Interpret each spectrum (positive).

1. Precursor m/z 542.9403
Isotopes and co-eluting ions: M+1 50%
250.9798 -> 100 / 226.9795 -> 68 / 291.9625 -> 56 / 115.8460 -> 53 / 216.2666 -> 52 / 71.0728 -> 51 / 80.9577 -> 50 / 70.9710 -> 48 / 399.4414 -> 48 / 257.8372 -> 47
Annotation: Likely inorganic or metal-containing ion. Observed at 11.2 min. Energy setting: 35.

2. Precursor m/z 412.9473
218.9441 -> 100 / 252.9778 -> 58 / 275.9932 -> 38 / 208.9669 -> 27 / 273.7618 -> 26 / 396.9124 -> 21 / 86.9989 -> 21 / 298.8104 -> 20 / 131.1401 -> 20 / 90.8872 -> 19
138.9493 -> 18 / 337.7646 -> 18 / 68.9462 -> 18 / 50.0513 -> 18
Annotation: Likely inorganic or metal-containing ion. Observed at 11.1 min. Energy setting: 35.

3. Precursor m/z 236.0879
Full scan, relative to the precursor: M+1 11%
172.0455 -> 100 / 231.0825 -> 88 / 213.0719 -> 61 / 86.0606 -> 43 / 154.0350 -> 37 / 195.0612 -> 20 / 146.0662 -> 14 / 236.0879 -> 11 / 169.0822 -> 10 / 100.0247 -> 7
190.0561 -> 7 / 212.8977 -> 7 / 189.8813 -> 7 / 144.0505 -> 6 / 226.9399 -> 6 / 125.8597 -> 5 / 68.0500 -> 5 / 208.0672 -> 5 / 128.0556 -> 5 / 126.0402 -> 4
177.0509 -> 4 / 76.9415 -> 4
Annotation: Fragments with one fitting formula: 86.0606 C4H8NO+, 68.0500 C4H6N+. Observed at 11.1 min. Energy setting: 35.

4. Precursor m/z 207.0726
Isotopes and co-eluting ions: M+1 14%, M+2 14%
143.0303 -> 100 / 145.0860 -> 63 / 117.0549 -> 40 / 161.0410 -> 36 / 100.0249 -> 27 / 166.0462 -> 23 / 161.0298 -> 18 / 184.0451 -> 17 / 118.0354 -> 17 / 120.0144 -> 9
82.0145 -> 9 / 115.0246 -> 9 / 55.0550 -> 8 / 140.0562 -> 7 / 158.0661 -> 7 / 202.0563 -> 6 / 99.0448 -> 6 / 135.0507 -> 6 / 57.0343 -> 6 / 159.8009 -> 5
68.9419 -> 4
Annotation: Fragments with one fitting formula: 117.0549 C5H9O3+. Observed at 11.4 min. Energy setting: 35.

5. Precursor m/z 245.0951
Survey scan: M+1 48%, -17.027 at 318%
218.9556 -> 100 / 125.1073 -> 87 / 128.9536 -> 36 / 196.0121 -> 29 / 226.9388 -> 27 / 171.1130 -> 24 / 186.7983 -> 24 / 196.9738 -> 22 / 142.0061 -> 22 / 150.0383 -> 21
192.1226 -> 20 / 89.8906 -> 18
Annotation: Fragments with one fitting formula: 171.1130 C8H15N2O2+, 125.1073 C7H13N2+. Observed at 11.1 min. Energy setting: 35.

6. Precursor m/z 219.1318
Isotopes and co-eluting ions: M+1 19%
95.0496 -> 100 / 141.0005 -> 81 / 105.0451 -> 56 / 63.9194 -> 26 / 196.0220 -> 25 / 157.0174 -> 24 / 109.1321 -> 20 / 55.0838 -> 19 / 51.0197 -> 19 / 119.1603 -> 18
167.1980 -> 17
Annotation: Unassigned. Observed at 11.4 min. Energy setting: 35.

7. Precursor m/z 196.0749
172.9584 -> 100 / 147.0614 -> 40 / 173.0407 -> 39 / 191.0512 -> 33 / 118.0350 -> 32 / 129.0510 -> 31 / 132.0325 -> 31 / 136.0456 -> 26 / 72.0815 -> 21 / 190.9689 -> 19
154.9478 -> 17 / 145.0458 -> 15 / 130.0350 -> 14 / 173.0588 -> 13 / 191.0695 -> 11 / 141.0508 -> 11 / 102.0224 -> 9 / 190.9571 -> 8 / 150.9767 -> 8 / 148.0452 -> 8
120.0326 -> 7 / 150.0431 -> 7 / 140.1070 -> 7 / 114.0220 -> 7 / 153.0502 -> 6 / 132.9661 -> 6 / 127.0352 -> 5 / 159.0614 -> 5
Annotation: Fragments with one fitting formula: 72.0815 C4H10N+. The spectrum may be mixed. Observed at 11.2 min. Energy setting: 35.

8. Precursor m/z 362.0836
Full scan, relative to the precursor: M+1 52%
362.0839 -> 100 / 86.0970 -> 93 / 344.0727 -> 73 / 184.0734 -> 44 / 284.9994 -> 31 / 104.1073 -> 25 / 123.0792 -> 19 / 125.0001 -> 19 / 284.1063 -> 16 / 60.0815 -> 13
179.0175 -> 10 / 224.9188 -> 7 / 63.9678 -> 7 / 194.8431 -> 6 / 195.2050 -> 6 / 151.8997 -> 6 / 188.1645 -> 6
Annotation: Fragments with one fitting formula: 104.1073 C5H14NO+, 86.0970 C5H12N+. Observed at 11.3 min. Energy setting: 35.

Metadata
MS platform: Q Exactive
Method: HILIC positive mode DDA
Material: standard mix of compounds in water
Run type: standard
Run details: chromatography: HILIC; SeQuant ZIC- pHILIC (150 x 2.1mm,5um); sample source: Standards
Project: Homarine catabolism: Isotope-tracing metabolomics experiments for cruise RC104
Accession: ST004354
